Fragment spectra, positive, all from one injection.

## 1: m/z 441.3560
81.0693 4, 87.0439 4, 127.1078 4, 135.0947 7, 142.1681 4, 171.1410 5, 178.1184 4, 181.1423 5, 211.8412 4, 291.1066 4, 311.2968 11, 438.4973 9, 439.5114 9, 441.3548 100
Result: Best ion formula, uncertain: C26H49O5+. This scan alone may not settle the call. tR 477 s.

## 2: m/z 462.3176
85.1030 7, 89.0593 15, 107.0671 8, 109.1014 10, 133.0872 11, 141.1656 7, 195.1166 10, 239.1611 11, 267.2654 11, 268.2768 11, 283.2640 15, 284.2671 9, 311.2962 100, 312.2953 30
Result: By mass alone: 109.1014 C8H13+, 89.0593 C4H9O2+. tR 477 s.

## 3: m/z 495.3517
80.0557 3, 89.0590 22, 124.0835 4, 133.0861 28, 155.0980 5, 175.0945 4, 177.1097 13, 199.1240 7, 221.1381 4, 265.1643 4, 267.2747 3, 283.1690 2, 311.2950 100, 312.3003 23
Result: By mass alone: 133.0861 C6H13O3+, 89.0590 C4H9O2+. tR 473 s.

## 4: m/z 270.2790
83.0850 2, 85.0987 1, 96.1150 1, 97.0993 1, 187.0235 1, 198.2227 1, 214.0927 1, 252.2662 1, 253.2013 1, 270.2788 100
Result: Best ion formula, uncertain: C17H36NO+. This scan alone may not settle the call. tR 487 s.

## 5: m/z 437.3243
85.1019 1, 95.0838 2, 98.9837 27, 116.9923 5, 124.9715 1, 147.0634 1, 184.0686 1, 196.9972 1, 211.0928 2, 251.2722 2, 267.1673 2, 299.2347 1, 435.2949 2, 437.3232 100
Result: Best ion formula, uncertain: C24H46NaO5+. Another ion of the same compound would help confirm this. tR 464 s.
Peaks: m/z 85.1019 C6H13+ | m/z 211.0928 C9H16NaO4+ | m/z 251.2722 C18H35+ (C6H11NaO5 lost) | m/z 299.2347 C21H31O+ (C3H15NaO4 lost) | m/z 437.3232 precursor

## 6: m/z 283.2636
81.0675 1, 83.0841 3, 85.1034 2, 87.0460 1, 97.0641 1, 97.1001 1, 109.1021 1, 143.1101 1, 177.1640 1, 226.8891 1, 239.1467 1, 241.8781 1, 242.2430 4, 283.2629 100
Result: Best ion formula, uncertain: C18H35O2+. Possibly formed in the source. tR 451 s.

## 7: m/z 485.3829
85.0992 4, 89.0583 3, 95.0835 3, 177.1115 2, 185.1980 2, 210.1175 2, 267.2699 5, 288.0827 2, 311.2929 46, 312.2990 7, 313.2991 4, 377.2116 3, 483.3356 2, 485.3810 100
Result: Best ion formula, uncertain: C28H53O6+. This scan alone may not settle the call. tR 476 s.
Structure candidates for C28H52O6 [M+H]+, most likely first: C=C(C)C(=O)OCCOCCOCCOC(=O)CCCCCCCCCCCCCCCCC, p=20% | none of these, p=80%
Peaks: m/z 311.2929 C20H39O2+ (C8H14O4 lost) | m/z 485.3810 precursor

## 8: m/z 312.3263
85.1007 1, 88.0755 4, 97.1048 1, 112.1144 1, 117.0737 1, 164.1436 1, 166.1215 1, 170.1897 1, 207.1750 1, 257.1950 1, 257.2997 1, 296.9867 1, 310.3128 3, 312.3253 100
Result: Likely formula C20H41NO ([M+H]+, ion C20H42NO+). tR 483 s.

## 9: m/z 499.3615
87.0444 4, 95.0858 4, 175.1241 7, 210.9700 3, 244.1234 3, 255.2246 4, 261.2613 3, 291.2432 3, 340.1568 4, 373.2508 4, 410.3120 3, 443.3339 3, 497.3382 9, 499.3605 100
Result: Composition C26H52NaO7+; not identified further. Another ion of the same compound would help confirm this. tR 452 s.

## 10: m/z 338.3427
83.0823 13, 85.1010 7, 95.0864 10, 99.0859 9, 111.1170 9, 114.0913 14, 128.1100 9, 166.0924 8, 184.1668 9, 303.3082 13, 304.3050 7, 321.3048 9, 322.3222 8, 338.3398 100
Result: Best ion formula, uncertain: C22H44NO+. tR 462 s.

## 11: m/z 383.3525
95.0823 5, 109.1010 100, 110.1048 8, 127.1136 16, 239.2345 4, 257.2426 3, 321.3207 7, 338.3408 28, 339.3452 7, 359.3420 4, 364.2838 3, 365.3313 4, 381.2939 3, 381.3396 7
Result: Composition C24H47O3+; not identified further. This scan alone may not settle the call. tR 469 s.
Peaks: m/z 109.1010 C8H13+

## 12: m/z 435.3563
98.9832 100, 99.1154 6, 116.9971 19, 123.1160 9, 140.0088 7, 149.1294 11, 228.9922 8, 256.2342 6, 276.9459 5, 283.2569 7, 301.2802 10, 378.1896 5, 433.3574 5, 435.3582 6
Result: Best ion formula, uncertain: C24H48N2NaO3+. This scan alone may not settle the call. tR 465 s.
Structure candidates for C24H48N2O3 [M+Na]+, most likely first: 2-amino-6-(octadecanoylamino)hexanoic acid, CCCCCCCCCCCCCCCCCC(=O)NCCCCC(N)C(=O)O, p=33% | none of these, p=67%
Peaks: m/z 123.1160 C9H15+ | m/z 435.3582 precursor

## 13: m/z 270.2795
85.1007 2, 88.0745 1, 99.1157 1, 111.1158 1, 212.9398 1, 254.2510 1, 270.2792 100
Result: Likely formula C17H35NO ([M+H]+, ion C17H36NO+). tR 457 s.
Structure candidates for C17H35NO [M+H]+, most likely first: Capsi-amide, CC(=O)NCCCCCCCCCCCCC(C)C, p=28% | 2-methyl-N-[7-methyl-5-(2-methylpropyl)octyl]propanamide, CC(C)CC(CCCCNC(=O)C(C)C)CC(C)C, p=6% | 4-tridecylmorpholine, CCCCCCCCCCCCCN1CCOCC1, p=4% | none of these, p=62%
Peaks: m/z 85.1007 C6H13+ (C11H23NO lost) | m/z 88.0745 C4H10NO+ (C13H26 lost) | m/z 99.1157 C7H15+ (C10H21NO lost) | m/z 111.1158 C8H15+ (C9H21NO lost) | m/z 270.2792 precursor

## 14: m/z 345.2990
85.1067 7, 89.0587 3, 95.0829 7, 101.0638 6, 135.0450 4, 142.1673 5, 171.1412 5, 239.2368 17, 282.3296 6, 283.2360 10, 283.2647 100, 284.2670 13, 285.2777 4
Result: Composition C20H41O4+; not identified further. This scan alone may not settle the call. tR 459 s.

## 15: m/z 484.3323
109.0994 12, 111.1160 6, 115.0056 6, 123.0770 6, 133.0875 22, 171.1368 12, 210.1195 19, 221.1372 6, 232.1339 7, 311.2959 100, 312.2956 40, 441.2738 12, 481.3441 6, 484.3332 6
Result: By mass alone: 111.1160 C8H15+. tR 473 s.

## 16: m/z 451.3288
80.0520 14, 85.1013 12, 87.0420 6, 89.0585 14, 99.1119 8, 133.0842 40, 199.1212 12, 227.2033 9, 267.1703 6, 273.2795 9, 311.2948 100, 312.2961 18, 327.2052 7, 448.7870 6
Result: By mass alone: 89.0585 C4H9O2+, 85.1013 C6H13+. tR 476 s.

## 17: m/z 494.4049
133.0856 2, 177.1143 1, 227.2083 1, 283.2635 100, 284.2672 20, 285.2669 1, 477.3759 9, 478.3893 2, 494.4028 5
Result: Composition C26H56NO7+; not identified further. Some main peaks are unassigned, so the spectrum may be mixed. tR 456 s.

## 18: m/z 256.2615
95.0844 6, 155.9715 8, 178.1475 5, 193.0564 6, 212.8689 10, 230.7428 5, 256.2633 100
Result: Best ion formula, uncertain: C16H34NO+. This scan alone may not settle the call. tR 468 s.

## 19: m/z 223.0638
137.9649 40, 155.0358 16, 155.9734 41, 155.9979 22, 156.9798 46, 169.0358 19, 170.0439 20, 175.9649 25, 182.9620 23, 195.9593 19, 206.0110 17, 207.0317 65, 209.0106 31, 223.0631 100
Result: Best ion formula, uncertain: C9H19S3+. This scan alone may not settle the call. Some main peaks are unassigned, so the spectrum may be mixed. tR 488 s.

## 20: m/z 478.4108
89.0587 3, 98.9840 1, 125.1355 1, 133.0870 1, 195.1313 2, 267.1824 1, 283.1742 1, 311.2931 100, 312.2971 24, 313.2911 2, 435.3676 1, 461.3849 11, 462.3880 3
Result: Composition C26H56NO6+; not identified further. Some main peaks are unassigned, so the spectrum may be mixed. tR 489 s.

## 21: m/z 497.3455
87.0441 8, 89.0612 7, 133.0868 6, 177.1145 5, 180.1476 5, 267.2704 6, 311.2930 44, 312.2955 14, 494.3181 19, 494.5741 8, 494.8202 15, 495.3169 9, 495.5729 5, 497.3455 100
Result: Best ion formula, uncertain: C28H49O7+. This scan alone may not settle the call. tR 471 s.

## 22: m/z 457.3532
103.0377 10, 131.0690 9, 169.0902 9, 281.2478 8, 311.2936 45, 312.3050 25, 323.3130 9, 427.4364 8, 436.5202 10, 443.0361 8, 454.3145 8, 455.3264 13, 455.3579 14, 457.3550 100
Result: Losses from the precursor: C6H10O4 to 311.2936. By mass alone: 103.0377 C4H7O3+. tR 484 s.

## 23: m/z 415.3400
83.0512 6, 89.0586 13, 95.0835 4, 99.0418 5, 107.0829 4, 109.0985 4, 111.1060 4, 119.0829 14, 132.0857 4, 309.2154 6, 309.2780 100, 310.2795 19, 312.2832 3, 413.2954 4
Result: [M+H]+ of C24H46O5; a weak lead is 2-[2-(2-hydroxyethoxy)ethoxy]ethyl (Z)-octadec-9-enoate, CCCCCCCCC=CCCCCCCCC(=O)OCCOCCOCCO or something close to it. Likely class: Fatty Acyls. This scan alone may not settle the call. tR 463 s.
Structure candidates for C24H46O5 [M+H]+, most likely first: 2-[2-(2-hydroxyethoxy)ethoxy]ethyl (Z)-octadec-9-enoate, CCCCCCCCC=CCCCCCCCC(=O)OCCOCCOCCO, p=55% | none of these, p=45%
Peaks: m/z 309.2780 C20H37O2+ (C4H10O3 lost)

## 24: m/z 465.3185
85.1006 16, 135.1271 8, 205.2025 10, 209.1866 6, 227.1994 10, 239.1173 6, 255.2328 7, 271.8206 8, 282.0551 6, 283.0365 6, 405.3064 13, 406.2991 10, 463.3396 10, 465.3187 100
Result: Best ion formula, uncertain: C25H46NaO6+. This scan alone may not settle the call. tR 462 s.

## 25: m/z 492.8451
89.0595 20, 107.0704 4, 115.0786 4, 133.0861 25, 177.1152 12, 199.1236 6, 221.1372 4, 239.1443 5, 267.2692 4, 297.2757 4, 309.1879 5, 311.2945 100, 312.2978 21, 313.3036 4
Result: By mass alone: 133.0861 C6H13O3+, 89.0595 C4H9O2+. tR 473 s.

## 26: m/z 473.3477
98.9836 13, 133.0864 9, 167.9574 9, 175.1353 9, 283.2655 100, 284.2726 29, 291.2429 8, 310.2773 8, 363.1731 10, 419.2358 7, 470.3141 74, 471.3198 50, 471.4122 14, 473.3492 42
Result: Best ion formula, uncertain: C26H49O7+. This scan alone may not settle the call. tR 452 s.

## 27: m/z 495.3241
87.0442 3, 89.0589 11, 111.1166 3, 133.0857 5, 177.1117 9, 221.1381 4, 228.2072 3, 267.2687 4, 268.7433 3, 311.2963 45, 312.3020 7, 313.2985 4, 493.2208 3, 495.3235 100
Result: By mass alone: 111.1166 C8H15+, 89.0589 C4H9O2+, 87.0442 C4H7O2+. tR 475 s.

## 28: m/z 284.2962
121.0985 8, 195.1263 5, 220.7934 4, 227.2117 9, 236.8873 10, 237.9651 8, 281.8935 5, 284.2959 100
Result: Best ion formula, uncertain: C18H38NO+. This scan alone may not settle the call. tR 458 s.

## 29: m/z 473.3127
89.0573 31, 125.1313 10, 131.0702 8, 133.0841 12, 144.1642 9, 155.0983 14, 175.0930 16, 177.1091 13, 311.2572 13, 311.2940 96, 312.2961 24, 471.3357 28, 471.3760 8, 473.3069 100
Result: Best ion formula, uncertain: C25H45O8+. This scan alone may not settle the call. tR 476 s.

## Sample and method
Species: Homo sapiens
Mass spectrometer: maXis
Study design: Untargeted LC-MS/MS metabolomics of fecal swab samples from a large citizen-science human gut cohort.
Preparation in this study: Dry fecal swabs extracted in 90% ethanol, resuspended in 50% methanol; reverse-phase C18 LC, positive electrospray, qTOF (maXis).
Material: feces
Extract: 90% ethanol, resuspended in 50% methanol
Clinical group: healthy
Title: AmericanGut3K dataset
